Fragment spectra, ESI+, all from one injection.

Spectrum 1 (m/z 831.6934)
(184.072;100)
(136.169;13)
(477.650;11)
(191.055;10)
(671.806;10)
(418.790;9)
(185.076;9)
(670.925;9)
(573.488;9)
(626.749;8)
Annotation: Tentative composition C47H96N2O7P+. Retention time: 13.3 min.
Peak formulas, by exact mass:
- 184.072 C5H15NO4P+

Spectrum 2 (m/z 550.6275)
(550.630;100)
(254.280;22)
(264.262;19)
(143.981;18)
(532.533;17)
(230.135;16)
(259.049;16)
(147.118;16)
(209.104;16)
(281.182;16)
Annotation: Tentative composition C38H80N+. A better scan would help confirm this. Much of the strong signal is not assigned to this ion. Retention time: 10.5 min.

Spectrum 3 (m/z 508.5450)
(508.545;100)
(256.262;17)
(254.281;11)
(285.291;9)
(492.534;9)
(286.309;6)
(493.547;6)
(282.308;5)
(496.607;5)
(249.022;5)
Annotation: Tentative composition C34H70NO+. Retention time: 12.1 min.

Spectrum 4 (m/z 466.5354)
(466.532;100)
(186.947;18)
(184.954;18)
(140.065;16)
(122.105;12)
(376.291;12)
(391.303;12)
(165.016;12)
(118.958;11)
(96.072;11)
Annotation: Tentative composition C32H68N+. A better scan would help confirm this. Much of the strong signal is not assigned to this ion. Retention time: 8.5 min.

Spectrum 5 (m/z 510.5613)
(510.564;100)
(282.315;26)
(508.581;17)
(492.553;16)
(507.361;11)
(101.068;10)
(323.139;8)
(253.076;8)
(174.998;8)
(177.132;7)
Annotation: Tentative composition C34H72NO+. Retention time: 9.9 min.

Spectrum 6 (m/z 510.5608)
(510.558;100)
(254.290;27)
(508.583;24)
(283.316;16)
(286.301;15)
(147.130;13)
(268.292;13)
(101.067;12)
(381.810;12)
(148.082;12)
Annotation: Tentative composition C34H72NO+. A better scan would help confirm this. Much of the strong signal is not assigned to this ion. Retention time: 9.8 min.

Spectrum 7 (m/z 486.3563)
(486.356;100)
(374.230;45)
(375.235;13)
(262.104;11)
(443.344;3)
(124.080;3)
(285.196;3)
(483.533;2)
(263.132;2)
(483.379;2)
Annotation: Tentative composition C28H49NNaO4+. This ion alone may not settle the call. Retention time: 10.2 min.
Peak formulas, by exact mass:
- 486.356 C28H49NNaO4+ precursor
- 374.230 C20H33NNaO4+ loss of C8H16
- 262.104 C12H17NNaO4+

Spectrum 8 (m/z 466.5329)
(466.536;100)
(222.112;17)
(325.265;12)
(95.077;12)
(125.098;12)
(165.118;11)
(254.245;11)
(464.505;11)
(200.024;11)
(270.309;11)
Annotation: Tentative composition C32H68N+. A better scan would help confirm this. Much of the strong signal is not assigned to this ion. Retention time: 8.8 min.

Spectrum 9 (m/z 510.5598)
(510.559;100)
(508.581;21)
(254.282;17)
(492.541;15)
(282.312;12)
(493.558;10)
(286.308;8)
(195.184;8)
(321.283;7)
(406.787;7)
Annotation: Tentative composition C34H72NO+. A better scan would help confirm this. Retention time: 10.4 min.

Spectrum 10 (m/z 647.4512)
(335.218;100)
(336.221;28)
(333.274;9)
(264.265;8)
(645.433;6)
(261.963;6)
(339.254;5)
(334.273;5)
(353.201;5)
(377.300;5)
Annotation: Tentative composition C36H64NaO8+. A better scan would help confirm this. Retention time: 8.9 min.
Peak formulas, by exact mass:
- 377.300 C22H42NaO3+
- 339.254 C20H35O4+
- 335.218 C18H32NaO4+
- 333.274 C20H38NaO2+

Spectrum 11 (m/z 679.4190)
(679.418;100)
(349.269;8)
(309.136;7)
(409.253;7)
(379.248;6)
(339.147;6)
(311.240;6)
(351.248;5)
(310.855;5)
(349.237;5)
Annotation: [M+Na]+ of C39H60O8, probably CC(C)(C)c1cc(CCC(=O)OCC(CO)(CO)COC(=O)CCc2cc(C(C)(C)C)c(O)c(C(C)(C)C)c2)cc(C(C)(C)C)c1O. Class: Benzene and substituted derivatives. This ion alone may not settle the call. Retention time: 8.6 min.
Peak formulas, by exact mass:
- 679.418 C39H60NaO8+ precursor
- 409.253 C21H38NaO6+
- 379.248 C22H35O5+
- 351.248 C19H36NaO4+
- 349.269 C20H38NaO3+

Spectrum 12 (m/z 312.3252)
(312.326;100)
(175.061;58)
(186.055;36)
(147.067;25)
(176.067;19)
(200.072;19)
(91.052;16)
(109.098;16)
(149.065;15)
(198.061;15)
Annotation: Tentative composition C20H42NO+. A better scan would help confirm this. Much of the strong signal is not assigned to this ion. Retention time: 10.2 min.

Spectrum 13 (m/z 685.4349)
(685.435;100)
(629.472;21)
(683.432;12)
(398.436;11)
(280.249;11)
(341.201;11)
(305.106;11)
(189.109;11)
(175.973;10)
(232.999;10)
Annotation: Composition C42H63NaO4P+; not identified further. This ion alone may not settle the call. Retention time: 11.8 min.

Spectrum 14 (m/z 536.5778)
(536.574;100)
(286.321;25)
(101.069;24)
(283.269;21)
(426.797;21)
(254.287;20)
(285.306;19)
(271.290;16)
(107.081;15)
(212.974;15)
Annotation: Tentative composition C36H74NO+. A better scan would help confirm this. Much of the strong signal is not assigned to this ion. Retention time: 10.5 min.

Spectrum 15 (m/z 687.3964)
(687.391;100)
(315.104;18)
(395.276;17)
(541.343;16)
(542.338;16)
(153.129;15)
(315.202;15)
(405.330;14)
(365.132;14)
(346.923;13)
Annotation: Tentative composition C33H60NaO13+. A better scan would help confirm this. Retention time: 7.3 min.

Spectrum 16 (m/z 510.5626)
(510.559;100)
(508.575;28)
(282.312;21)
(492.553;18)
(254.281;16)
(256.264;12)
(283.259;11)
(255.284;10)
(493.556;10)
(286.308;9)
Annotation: Tentative composition C34H72NO+. A better scan would help confirm this. Retention time: 10.9 min.

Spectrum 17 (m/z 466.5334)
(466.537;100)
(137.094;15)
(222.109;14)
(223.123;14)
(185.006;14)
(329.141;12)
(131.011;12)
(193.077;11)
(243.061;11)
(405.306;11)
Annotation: Tentative composition C32H68N+. A better scan would help confirm this. Much of the strong signal is not assigned to this ion. Retention time: 8.8 min.

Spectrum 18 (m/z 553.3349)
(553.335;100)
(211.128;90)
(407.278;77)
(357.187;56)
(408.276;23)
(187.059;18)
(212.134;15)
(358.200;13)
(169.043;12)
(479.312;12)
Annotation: Composition C28H50NaO9+; not identified further. A better scan would help confirm this. Retention time: 7.9 min.

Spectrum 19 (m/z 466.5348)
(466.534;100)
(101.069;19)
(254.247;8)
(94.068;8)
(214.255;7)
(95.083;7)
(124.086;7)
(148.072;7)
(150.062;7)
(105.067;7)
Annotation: Tentative composition C32H68N+. Retention time: 10.9 min.

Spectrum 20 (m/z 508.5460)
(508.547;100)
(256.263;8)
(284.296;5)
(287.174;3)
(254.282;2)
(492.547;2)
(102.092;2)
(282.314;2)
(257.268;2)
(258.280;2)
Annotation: Tentative composition C34H70NO+. Retention time: 12.4 min.

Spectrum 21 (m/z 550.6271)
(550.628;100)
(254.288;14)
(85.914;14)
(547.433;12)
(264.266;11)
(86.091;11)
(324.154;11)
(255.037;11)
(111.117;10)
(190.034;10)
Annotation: Tentative composition C38H80N+. A better scan would help confirm this. Retention time: 11.3 min.

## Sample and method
Species: Pseudomonas aeruginosa
Instrument: maXis
Study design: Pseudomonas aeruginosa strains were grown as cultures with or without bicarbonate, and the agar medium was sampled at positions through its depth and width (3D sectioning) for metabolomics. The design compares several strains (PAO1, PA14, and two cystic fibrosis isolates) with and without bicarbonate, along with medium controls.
Treatment: no bicarbonate (control)
Strain: PA14
Study: Bicarbonate and Pseudomonas 3D
